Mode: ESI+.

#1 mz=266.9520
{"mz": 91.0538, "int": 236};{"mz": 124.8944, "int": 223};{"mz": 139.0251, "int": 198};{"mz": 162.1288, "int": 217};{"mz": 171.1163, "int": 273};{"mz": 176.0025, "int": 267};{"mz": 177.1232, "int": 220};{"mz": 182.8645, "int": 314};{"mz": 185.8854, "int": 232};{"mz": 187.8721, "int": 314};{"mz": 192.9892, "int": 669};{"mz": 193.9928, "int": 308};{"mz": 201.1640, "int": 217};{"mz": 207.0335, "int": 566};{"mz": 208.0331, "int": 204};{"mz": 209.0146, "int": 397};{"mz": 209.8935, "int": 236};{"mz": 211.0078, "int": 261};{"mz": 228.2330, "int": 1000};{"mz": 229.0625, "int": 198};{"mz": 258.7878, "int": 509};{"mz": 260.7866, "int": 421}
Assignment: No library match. No formula scored well. RT 5.0 min.

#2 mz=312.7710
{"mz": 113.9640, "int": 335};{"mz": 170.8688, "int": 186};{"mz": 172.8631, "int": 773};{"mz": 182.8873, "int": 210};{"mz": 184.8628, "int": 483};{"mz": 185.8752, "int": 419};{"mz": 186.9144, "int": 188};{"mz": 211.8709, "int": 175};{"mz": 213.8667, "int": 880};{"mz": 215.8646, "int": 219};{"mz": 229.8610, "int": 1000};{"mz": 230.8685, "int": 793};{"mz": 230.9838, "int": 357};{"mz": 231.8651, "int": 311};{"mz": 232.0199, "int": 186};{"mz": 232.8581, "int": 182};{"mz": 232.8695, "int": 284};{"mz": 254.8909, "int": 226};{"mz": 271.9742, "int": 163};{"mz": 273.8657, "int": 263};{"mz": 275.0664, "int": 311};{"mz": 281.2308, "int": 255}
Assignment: Reads as inorganic or metal-containing ion. (p = 0.65). RT 5.0 min.

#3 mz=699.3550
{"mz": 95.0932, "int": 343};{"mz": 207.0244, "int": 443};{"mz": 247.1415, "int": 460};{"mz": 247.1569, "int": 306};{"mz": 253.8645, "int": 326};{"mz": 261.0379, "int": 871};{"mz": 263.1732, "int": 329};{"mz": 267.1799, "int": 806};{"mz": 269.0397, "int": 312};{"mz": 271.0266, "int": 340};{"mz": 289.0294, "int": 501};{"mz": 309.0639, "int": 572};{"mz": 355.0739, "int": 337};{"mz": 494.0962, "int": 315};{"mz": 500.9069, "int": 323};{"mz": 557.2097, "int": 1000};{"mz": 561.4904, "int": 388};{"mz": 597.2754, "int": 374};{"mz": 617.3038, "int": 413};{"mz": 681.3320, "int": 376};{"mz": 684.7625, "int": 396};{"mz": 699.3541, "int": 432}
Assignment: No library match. Tentative formulas, best first: C43H47N4O5+, score 0.11. RT 5.0 min.

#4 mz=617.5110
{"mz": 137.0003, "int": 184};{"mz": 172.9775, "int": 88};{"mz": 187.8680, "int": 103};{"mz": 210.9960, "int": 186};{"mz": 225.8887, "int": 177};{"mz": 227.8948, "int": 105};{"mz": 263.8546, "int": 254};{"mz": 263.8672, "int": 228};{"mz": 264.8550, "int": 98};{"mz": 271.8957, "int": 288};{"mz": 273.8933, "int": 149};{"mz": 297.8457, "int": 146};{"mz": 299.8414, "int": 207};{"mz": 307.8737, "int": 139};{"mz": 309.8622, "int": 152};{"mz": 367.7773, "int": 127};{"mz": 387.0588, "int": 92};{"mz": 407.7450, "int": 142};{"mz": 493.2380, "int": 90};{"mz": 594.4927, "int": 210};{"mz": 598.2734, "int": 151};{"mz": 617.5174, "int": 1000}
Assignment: Reads as inorganic or metal-containing ion. (p = 0.65). RT 5.0 min.

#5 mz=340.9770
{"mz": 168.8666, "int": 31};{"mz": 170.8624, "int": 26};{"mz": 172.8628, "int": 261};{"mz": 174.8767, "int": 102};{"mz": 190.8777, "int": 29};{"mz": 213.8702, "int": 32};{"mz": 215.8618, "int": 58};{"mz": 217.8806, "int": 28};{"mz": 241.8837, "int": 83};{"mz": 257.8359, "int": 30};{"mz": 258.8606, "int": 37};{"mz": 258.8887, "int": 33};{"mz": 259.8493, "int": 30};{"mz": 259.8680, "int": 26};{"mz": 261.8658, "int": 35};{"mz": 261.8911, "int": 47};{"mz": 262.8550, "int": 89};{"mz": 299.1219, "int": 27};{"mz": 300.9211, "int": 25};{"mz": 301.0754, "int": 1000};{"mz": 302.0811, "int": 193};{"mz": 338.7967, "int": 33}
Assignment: Reads as inorganic or metal-containing ion. (p = 0.80). RT 5.0 min.

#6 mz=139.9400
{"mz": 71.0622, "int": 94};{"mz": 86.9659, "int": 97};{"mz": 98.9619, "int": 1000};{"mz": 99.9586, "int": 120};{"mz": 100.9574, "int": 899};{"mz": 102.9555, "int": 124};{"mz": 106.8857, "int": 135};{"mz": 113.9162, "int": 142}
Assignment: Reads as inorganic or metal-containing ion. (p = 0.80). RT 5.0 min.

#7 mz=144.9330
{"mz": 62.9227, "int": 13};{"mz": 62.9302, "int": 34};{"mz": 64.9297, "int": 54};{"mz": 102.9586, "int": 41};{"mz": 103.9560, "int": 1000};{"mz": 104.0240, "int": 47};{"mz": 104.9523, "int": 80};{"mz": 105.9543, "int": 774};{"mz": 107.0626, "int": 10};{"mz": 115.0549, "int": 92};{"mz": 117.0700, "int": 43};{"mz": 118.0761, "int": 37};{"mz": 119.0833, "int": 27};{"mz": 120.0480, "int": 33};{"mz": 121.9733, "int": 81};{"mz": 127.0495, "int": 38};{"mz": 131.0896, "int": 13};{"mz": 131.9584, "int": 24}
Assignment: Reads as inorganic or metal-containing ion. (p = 0.80). RT 5.0 min.

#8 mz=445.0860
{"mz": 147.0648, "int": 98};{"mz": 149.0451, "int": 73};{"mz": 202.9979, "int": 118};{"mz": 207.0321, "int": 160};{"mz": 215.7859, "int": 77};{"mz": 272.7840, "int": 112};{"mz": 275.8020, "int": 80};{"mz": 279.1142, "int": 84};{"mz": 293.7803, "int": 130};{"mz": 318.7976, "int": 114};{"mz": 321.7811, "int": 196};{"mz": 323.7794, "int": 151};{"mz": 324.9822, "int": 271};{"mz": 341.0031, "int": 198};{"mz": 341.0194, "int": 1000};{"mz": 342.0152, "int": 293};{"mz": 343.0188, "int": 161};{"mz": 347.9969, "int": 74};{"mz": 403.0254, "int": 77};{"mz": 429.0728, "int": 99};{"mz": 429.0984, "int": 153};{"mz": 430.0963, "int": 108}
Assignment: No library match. Tentative formulas, best first: C24H17N2O5S+, score 0.25. RT 5.1 min.

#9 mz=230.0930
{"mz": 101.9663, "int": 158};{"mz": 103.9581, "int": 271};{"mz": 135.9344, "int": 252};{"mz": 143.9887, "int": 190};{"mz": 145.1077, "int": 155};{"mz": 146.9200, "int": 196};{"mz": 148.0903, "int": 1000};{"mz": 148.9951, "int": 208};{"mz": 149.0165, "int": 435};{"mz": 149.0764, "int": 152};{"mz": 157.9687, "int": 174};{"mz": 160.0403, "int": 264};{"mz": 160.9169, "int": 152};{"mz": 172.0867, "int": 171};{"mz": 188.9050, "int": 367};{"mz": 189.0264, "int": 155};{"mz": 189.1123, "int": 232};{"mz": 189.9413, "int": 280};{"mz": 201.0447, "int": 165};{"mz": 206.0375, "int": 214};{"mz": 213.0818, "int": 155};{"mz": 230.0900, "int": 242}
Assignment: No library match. No formula scored well. RT 5.1 min.

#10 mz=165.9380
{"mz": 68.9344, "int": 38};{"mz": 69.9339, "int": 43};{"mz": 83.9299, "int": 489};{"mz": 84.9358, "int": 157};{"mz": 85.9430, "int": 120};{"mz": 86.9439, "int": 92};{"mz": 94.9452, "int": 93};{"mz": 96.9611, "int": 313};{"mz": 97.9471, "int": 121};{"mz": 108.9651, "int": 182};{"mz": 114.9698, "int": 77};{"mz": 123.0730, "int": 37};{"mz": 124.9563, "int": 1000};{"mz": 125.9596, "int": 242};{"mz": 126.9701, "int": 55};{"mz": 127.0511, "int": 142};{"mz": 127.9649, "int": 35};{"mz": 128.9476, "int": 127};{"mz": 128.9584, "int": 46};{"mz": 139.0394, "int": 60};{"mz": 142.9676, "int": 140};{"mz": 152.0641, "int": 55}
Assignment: Reads as inorganic or metal-containing ion. (p = 0.80). RT 5.1 min.

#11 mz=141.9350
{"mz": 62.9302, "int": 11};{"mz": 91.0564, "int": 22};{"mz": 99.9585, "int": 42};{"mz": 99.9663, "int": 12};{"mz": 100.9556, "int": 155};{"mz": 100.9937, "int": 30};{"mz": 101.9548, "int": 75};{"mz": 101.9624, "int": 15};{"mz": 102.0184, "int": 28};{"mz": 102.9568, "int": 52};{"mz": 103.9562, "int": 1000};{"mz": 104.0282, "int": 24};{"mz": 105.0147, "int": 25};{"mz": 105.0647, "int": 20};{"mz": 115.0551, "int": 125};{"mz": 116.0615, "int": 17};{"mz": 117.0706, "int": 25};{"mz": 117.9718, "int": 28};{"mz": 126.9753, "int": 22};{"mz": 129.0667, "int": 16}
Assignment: Reads as inorganic or metal-containing ion. (p = 0.80). RT 5.2 min.

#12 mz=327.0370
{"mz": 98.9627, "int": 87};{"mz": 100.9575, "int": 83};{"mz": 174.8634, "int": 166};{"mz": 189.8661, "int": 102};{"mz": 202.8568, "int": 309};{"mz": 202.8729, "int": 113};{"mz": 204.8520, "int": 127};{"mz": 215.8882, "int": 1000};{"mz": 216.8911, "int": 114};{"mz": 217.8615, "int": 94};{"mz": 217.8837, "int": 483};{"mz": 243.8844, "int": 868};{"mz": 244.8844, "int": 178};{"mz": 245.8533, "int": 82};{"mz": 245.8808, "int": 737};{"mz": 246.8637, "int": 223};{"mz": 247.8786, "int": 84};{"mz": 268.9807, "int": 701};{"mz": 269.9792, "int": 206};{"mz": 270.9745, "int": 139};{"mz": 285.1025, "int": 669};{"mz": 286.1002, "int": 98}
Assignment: Reads as inorganic or metal-containing ion. (p = 0.80). RT 5.2 min.

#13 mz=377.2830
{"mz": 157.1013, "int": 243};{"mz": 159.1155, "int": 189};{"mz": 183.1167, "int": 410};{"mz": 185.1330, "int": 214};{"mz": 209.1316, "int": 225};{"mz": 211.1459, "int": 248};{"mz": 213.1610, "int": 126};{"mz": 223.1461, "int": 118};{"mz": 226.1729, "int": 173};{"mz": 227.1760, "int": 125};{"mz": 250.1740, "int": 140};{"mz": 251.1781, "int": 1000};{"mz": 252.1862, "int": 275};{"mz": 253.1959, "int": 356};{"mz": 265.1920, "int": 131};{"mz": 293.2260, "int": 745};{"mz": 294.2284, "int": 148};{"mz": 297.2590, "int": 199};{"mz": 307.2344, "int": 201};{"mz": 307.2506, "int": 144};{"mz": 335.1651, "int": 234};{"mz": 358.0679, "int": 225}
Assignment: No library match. Tentative formulas, best first: C20H42O4P+, score 0.47. RT 5.2 min.

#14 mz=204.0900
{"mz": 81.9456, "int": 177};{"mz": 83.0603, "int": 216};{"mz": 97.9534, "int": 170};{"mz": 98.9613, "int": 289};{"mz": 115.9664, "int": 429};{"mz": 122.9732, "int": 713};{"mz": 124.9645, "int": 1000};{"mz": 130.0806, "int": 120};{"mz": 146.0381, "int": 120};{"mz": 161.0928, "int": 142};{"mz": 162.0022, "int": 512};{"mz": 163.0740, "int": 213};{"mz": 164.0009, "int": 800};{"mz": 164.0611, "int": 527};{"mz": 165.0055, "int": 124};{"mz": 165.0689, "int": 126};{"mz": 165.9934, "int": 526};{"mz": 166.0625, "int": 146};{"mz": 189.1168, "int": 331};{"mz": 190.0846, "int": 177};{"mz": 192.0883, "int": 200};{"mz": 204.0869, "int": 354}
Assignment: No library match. No formula scored well. RT 5.2 min.

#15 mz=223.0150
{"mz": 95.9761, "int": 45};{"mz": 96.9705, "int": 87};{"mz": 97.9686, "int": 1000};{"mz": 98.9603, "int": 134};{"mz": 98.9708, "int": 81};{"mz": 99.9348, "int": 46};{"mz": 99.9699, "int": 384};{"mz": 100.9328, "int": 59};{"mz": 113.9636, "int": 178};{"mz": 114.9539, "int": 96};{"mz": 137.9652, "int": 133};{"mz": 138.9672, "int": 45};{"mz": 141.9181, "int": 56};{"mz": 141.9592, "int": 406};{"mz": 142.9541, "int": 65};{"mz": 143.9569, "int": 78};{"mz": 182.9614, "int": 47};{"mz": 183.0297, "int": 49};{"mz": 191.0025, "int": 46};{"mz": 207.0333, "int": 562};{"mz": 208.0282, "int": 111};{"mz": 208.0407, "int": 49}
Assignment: Reads as inorganic or metal-containing ion. (p = 0.80). RT 5.2 min.

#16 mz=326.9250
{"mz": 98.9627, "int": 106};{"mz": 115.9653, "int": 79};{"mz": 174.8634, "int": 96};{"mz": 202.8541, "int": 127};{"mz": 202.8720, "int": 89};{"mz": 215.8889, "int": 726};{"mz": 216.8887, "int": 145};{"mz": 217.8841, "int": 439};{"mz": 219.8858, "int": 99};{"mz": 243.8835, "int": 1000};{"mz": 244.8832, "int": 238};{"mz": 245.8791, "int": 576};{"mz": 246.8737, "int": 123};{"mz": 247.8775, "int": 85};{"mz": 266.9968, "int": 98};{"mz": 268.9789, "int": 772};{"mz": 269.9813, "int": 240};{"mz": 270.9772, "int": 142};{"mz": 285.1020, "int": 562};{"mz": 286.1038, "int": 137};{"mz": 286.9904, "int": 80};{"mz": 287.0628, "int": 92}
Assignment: Reads as inorganic or metal-containing ion. (p = 0.80). RT 5.2 min.

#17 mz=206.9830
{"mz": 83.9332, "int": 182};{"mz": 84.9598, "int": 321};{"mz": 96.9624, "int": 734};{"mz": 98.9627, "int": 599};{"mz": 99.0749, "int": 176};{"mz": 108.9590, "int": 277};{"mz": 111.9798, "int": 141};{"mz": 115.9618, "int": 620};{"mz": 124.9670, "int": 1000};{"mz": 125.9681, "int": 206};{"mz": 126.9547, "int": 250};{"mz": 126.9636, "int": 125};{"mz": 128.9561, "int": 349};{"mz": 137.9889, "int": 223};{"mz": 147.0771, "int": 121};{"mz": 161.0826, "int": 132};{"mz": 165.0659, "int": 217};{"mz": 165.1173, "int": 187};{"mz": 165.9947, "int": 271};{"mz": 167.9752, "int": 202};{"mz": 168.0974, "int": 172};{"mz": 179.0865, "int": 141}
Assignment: Reads as inorganic or metal-containing ion. (p = 0.65). RT 5.3 min.

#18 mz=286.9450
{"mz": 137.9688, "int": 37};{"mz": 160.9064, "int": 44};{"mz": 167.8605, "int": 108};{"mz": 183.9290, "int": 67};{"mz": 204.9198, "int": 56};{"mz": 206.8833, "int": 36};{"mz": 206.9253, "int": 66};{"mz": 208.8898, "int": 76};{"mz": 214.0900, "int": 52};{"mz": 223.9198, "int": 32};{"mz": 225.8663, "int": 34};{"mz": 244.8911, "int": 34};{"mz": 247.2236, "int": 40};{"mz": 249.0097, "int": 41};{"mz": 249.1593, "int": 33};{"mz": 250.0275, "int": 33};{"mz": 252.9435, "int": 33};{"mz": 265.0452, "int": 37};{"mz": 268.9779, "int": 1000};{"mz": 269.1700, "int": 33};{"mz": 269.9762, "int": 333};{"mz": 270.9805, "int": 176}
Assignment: Reads as inorganic or metal-containing ion. (p = 0.65). RT 5.3 min.

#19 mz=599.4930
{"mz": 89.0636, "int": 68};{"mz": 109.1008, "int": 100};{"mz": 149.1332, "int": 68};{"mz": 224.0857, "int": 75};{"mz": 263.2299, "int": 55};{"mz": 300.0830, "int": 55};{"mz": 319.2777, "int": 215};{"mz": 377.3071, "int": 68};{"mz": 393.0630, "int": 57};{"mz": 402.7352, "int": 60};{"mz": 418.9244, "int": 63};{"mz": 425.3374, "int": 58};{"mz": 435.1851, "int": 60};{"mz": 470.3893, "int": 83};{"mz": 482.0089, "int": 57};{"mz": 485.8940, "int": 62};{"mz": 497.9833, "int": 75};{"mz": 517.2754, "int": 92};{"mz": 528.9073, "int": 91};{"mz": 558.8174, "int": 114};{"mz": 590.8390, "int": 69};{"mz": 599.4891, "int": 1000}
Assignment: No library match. No formula scored well. RT 5.3 min.

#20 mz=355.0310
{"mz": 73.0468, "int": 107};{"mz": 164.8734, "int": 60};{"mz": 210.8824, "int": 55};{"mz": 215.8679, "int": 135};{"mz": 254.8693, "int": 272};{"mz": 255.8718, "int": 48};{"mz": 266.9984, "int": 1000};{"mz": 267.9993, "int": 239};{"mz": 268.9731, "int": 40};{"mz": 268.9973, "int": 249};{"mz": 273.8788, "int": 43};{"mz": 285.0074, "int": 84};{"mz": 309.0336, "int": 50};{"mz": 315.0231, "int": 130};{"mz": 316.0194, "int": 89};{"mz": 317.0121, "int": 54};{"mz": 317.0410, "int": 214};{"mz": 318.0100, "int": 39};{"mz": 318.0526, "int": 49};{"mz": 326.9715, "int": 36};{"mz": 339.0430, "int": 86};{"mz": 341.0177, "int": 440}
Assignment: Reads as siloxane background ion. (p = 0.95). RT 5.3 min.

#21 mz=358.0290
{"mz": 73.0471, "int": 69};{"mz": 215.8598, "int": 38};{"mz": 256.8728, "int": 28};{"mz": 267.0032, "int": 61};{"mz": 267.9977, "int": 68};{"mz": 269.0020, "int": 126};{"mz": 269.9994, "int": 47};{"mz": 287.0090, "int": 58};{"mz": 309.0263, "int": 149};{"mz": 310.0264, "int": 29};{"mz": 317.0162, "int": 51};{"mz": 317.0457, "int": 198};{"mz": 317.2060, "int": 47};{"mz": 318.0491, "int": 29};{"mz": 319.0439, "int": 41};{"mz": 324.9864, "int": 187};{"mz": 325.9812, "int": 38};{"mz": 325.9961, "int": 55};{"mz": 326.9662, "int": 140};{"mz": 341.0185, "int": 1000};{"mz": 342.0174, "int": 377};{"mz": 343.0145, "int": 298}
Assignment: Reads as siloxane background ion. (p = 0.95). RT 5.4 min.

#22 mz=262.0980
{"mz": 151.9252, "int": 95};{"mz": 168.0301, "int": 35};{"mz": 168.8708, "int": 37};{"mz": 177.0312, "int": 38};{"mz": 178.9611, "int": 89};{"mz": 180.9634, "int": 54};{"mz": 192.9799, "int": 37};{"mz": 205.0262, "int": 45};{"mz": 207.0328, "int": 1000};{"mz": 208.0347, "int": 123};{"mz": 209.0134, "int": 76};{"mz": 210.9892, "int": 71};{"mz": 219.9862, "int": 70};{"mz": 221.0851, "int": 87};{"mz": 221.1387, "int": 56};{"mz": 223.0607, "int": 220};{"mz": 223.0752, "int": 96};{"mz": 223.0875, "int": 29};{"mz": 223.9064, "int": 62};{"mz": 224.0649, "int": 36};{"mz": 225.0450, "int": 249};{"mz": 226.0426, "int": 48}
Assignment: Reads as siloxane background ion. (p = 0.95). RT 5.4 min.

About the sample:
Acquired on: Xevo TQ MS
Run type: blank
Data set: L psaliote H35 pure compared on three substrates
Keywords: Hyperparasite fungi
Accession: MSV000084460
